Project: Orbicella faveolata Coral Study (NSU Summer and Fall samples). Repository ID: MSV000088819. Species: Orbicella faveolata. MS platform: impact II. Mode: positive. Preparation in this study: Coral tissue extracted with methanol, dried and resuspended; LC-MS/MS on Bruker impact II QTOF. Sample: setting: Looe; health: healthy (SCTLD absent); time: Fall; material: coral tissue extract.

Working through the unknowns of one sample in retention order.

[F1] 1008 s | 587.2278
455.2229 = 5
483.2170 = 14 "C22H36NaO10+"
511.2127 = 15
527.2081 = 8 "C23H36NaO12+ loss of C2H4O2"
587.2266 = 100 "precursor"
Annotation?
Best ion formula, uncertain: C25H40NaO14+. A better scan would help confirm this. Estimated probability 0.78.

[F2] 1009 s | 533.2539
471.2539 = 5 "C32H31N4+ loss of CH2O3"
486.2031 = 3
487.2493 = 4 "C32H31N4O+ loss of CH2O2"
500.2198 = 12 "C32H28N4O2+•"
505.2582 = 7 "C32H33N4O2+ loss of CO"
515.2437 = 65 "C33H31N4O2+ loss of H2O"
533.2527 = 100 "precursor"
Which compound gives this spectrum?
C33H33N4O3+; most likely C33H32N4O3 as [M+H]+. No structure assigned. Estimated probability 0.80.

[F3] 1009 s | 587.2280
105.0697 = 2 "C8H9+"
121.1009 = 3 "C9H13+"
455.2213 = 7 "C21H36NaO9+"
483.2170 = 17 "C22H36NaO10+"
500.2168 = 4
511.2126 = 14
527.2089 = 10 "C23H36NaO12+ loss of C2H4O2"
543.2387 = 6 "C24H40NaO12+ loss of CO2"
587.2260 = 100 "precursor"
Annotation?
Best ion formula, uncertain: C25H40NaO14+. A better scan would help confirm this. Estimated probability 0.74.

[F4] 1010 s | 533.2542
471.2531 = 5 "C32H31N4+ loss of CH2O3"
486.2054 = 3
487.2495 = 6 "C32H31N4O+ loss of CH2O2"
500.2222 = 13
505.2604 = 8 "C32H33N4O2+ loss of CO"
515.2451 = 70 "C33H31N4O2+ loss of H2O"
533.2541 = 100 "precursor"
Which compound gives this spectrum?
C33H33N4O3+; most likely C33H32N4O3 as [M+H]+. No structure assigned. Estimated probability 0.80.

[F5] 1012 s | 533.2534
471.2549 = 4 "C32H31N4+ loss of CH2O3"
486.2053 = 4
487.2502 = 4 "C32H31N4O+ loss of CH2O2"
500.2219 = 14 "C32H28N4O2+•"
505.2592 = 8 "C32H33N4O2+ loss of CO"
515.2447 = 65 "C33H31N4O2+ loss of H2O"
533.2537 = 100 "precursor"
Best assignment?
C33H33N4O3+; most likely C33H32N4O3 as [M+H]+. No structure assigned. Estimated probability 0.80.

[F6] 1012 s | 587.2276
105.0702 = 1 "C8H9+"
121.1012 = 3 "C9H13+"
135.1168 = 2 "C10H15+"
455.2235 = 7
483.2183 = 16
500.2219 = 4
511.2127 = 16
527.2094 = 9
543.2388 = 7 "C24H40NaO12+ loss of CO2"
587.2288 = 100 "precursor"
What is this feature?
Best ion formula, uncertain: C25H40NaO14+. A better scan would help confirm this. Estimated probability 0.75.

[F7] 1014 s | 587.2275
105.0702 = 2 "C8H9+"
121.1007 = 3 "C9H13+"
147.0806 = 2 "C10H11O+"
455.2234 = 7
483.2176 = 19
500.2198 = 4
511.2137 = 17
527.2077 = 8 "C23H36NaO12+ loss of C2H4O2"
543.2411 = 7 "C24H40NaO12+ loss of CO2"
587.2277 = 100 "precursor"
Identity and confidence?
Best ion formula, uncertain: C25H40NaO14+. A better scan would help confirm this. Estimated probability 0.78.

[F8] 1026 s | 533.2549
435.2533 = 5 "C29H31N4+ loss of C4H2O3"
500.2204 = 10 "C32H28N4O2+•"
505.2590 = 5 "C32H33N4O2+ loss of CO"
515.2441 = 45 "C33H31N4O2+ loss of H2O"
533.2522 = 100 "precursor"
What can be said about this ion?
C33H33N4O3+; most likely C33H32N4O3 as [M+H]+. No structure assigned. Class: Tetrapyrroles and derivatives. Estimated probability 0.79.

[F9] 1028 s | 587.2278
121.1008 = 1 "C9H13+"
455.2225 = 8
483.2176 = 18
500.2201 = 5 "C34H30NO3+ loss of CHN3O2"
511.2132 = 17 "C33H27N4O2+ loss of C2H4O3"
513.2249 = 2 "C33H29N4O2+ loss of C2H2O3"
527.2076 = 10 "C33H27N4O3+ loss of C2H4O2"
543.2400 = 7 "C34H31N4O3+ loss of CO2"
587.2276 = 100 "precursor"
Annotation?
Best ion formula, uncertain: C35H31N4O5+. A better scan would help confirm this. Estimated probability 0.73.
Chance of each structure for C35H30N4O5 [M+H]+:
  27% C=CC1=C(C)c2cc3[nH]c(c(C=CC(=O)O)c3C)c3c4nc(cc5[nH]c(cc1n2)c(C)c5C=C)C(C)=C4C(=O)C3C(=O)OC
  73% something else

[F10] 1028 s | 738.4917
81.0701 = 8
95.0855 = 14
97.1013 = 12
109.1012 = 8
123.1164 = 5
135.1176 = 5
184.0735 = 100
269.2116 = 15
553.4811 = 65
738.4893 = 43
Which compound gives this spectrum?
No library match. No formula scored well. Low-mass fragments fit 123.1164 C9H15+, 109.1012 C8H13+, 97.1013 C7H13+, 95.0855 C7H11+, 81.0701 C6H9+.

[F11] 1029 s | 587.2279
455.2227 = 7
483.2171 = 18
500.2189 = 4
511.2133 = 16 "C33H27N4O2+ loss of C2H4O3"
527.2081 = 8 "C33H27N4O3+ loss of C2H4O2"
543.2391 = 7 "C34H31N4O3+ loss of CO2"
587.2280 = 100 "precursor"
What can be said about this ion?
Best ion formula, uncertain: C35H31N4O5+. A better scan would help confirm this. Estimated probability 0.73.
Chance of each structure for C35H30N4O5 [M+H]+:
  27% C=CC1=C(C)c2cc3[nH]c(c(C=CC(=O)O)c3C)c3c4nc(cc5[nH]c(cc1n2)c(C)c5C=C)C(C)=C4C(=O)C3C(=O)OC
  73% something else

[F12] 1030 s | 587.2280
455.2222 = 12
483.2174 = 23
500.2199 = 5 "C34H30NO3+ loss of CHN3O2"
511.2125 = 20 "C33H27N4O2+ loss of C2H4O3"
527.2073 = 11 "C33H27N4O3+ loss of C2H4O2"
543.2386 = 9 "C34H31N4O3+ loss of CO2"
587.2268 = 100 "precursor"
Identity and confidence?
Best ion formula, uncertain: C35H31N4O5+. A better scan would help confirm this. Estimated probability 0.73.
Chance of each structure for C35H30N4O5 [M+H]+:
  27% C=CC1=C(C)c2cc3[nH]c(c(C=CC(=O)O)c3C)c3c4nc(cc5[nH]c(cc1n2)c(C)c5C=C)C(C)=C4C(=O)C3C(=O)OC
  73% something else

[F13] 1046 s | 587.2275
455.2224 = 5 "C21H36NaO9+"
483.2181 = 14
511.2126 = 13
587.2277 = 100 "precursor"
Best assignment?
Best ion formula, uncertain: C25H40NaO14+. A better scan would help confirm this. Estimated probability 0.73.

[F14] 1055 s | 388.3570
74.0593 = 4 "C3H8NO+"
79.0541 = 4 "C6H7+"
105.0695 = 100 "C8H9+"
388.3573 = 40 "precursor"
What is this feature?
Best ion formula, uncertain: C26H46NO+. Estimated probability 0.79.

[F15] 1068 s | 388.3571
74.0596 = 4 "C3H8NO+"
105.0696 = 100 "C8H9+"
157.1011 = 5 "C12H13+"
388.3570 = 61 "precursor"
Identity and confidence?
Best ion formula, uncertain: C26H46NO+. Estimated probability 0.79.

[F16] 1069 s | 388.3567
79.0541 = 4 "C6H7+"
105.0696 = 100 "C8H9+"
157.1007 = 7 "C12H13+"
388.3571 = 40 "precursor"
What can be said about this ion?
Best ion formula, uncertain: C26H46NO+. Estimated probability 0.79.

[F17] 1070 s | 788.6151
74.0598 = 4 "C3H8NO+"
184.0734 = 100
344.3521 = 35 "C21H46NO2+"
786.5979 = 4
788.6137 = 12 "precursor"
Identity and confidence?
C44H87NO8P+; most likely C44H86NO8P as [M+H]+. No structure assigned. Estimated probability 0.90.

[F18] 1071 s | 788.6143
74.0597 = 6 "C3H8NO+"
184.0731 = 100
344.3521 = 43 "C21H46NO2+"
786.5956 = 4
788.6150 = 14 "precursor"
Annotation?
C44H87NO8P+; most likely C44H86NO8P as [M+H]+. No structure assigned. Class: Glycerophospholipids. Estimated probability 0.90.

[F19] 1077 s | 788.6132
184.0733 = 100
344.3524 = 28 "C21H46NO2+"
786.5992 = 4
788.6141 = 12 "precursor"
What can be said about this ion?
C44H87NO8P+; most likely C44H86NO8P as [M+H]+. No structure assigned. Class: Glycerophospholipids. Estimated probability 0.91.

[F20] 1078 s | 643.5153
81.0696 = 12 "C6H9+"
93.0698 = 7 "C7H9+"
95.0856 = 14 "C7H11+"
97.1009 = 9 "C7H13+"
109.1010 = 8 "C8H13+"
133.1013 = 5 "C10H13+"
262.2528 = 72 "C18H32N+"
280.2637 = 35 "C18H34NO+"
500.4820 = 32 "C34H62NO+"
518.4919 = 100 "C34H64NO2+"
643.5140 = 24 "precursor"
Which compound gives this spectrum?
C36H72N2O5P+; most likely C36H71N2O5P as [M+H]+. No structure assigned. Estimated probability 0.72.
Chance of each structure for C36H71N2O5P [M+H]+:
  57% CCCCCCCCCC=CCCC=CC(O)C(COP(=O)(O)CCN)NC(=O)CCCCCCCCCCCCCCC
  43% something else

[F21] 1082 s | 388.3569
74.0594 = 4 "C3H8NO+"
105.0698 = 100 "C8H9+"
157.1010 = 7 "C12H13+"
388.3575 = 59 "precursor"
Which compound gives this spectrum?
Best ion formula, uncertain: C26H46NO+. Estimated probability 0.79.

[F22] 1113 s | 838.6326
184.0730 = 100
344.3519 = 10 "C21H46NO2+"
838.6305 = 16 "precursor"
Which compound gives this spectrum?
Best ion formula, uncertain: C48H89NO8P+. Estimated probability 0.53.

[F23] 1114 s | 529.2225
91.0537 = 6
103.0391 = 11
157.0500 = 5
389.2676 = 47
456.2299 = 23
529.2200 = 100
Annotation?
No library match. No formula scored well. Low-mass fragments fit 103.0391 C4H7O3+, 91.0537 C7H7+.

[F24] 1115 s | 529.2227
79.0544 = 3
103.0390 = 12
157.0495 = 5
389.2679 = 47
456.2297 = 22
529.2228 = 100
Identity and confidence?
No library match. Tentative formulas, best first: C29H37O7S+ (score 0.30, explains 100%). Low-mass fragments fit 103.0390 C4H7O3+, 79.0544 C6H7+.

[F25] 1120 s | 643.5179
83.0847 = 10 "C6H11+"
95.0852 = 14 "C7H11+"
97.1008 = 8 "C7H13+"
109.1012 = 8 "C8H13+"
119.0853 = 7 "C9H11+"
133.1007 = 7 "C10H13+"
262.2526 = 70 "C18H32N+"
280.2637 = 33 "C18H34NO+"
500.4830 = 32 "C34H62NO+"
518.4922 = 100 "C34H64NO2+"
625.5032 = 20 "C36H70N2O4P+ loss of H2O"
643.5155 = 24 "precursor"
Annotation?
C36H72N2O5P+; most likely C36H71N2O5P as [M+H]+. No structure assigned. Estimated probability 0.73.
Chance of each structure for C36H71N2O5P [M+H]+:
  57% CCCCCCCCCC=CCCC=CC(O)C(COP(=O)(O)CCN)NC(=O)CCCCCCCCCCCCCCC
  43% something else

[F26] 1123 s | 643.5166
67.0536 = 4 "C5H7+"
81.0695 = 13 "C6H9+"
95.0847 = 12 "C7H11+"
97.1005 = 8 "C7H13+"
109.1005 = 8 "C8H13+"
119.0844 = 7 "C9H11+"
133.1011 = 7 "C10H13+"
262.2529 = 84 "C18H32N+"
280.2632 = 35 "C18H34NO+"
500.4813 = 31 "C34H62NO+"
518.4910 = 100 "C34H64NO2+"
625.5037 = 22 "C36H70N2O4P+ loss of H2O"
643.5138 = 28 "precursor"
Annotation?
C36H72N2O5P+; most likely C36H71N2O5P as [M+H]+. No structure assigned. Estimated probability 0.73.
Chance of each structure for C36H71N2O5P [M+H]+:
  57% CCCCCCCCCC=CCCC=CC(O)C(COP(=O)(O)CCN)NC(=O)CCCCCCCCCCCCCCC
  43% something else

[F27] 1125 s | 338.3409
69.0694 = 7 "C5H9+"
81.0697 = 6 "C6H9+"
83.0853 = 14 "C6H11+"
93.0696 = 6 "C7H9+"
95.0853 = 8 "C7H11+"
97.1011 = 13 "C7H13+"
100.0756 = 7 "C5H10NO+"
109.1011 = 5 "C8H13+"
114.0914 = 5 "C6H12NO+"
121.1011 = 6 "C9H13+"
135.1167 = 5 "C10H15+"
303.3047 = 8 "C22H39+ loss of H2O + NH3"
321.3150 = 19 "C22H41O+ loss of NH3"
338.3413 = 100 "precursor"
Identity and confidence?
C22H44NO+; most likely C22H43NO as [M+H]+. No structure assigned. Class: Fatty Acyls. Estimated probability 0.95.

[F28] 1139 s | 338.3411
69.0694 = 7 "C5H9+"
81.0696 = 6 "C6H9+"
83.0852 = 13 "C6H11+"
93.0698 = 5 "C7H9+"
95.0852 = 8 "C7H11+"
97.1010 = 11 "C7H13+"
100.0755 = 6 "C5H10NO+"
107.0853 = 5 "C8H11+"
109.1008 = 5 "C8H13+"
114.0913 = 5 "C6H12NO+"
135.1168 = 5 "C10H15+"
303.3044 = 7 "C22H39+ loss of H2O + NH3"
321.3148 = 19 "C22H41O+ loss of NH3"
338.3416 = 100 "precursor"
Identity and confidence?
C22H44NO+; most likely C22H43NO as [M+H]+. No structure assigned. Estimated probability 0.95.

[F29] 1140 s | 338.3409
69.0695 = 7 "C5H9+"
81.0696 = 6 "C6H9+"
83.0852 = 15 "C6H11+"
93.0697 = 6 "C7H9+"
95.0854 = 8 "C7H11+"
97.1011 = 12 "C7H13+"
100.0756 = 6 "C5H10NO+"
107.0854 = 5 "C8H11+"
109.1009 = 5 "C8H13+"
114.0913 = 5 "C6H12NO+"
121.1010 = 6 "C9H13+"
303.3049 = 8 "C22H39+ loss of H2O + NH3"
321.3151 = 19 "C22H41O+ loss of NH3"
338.3415 = 100 "precursor"
What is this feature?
C22H44NO+; most likely C22H43NO as [M+H]+. No structure assigned. Estimated probability 0.95.
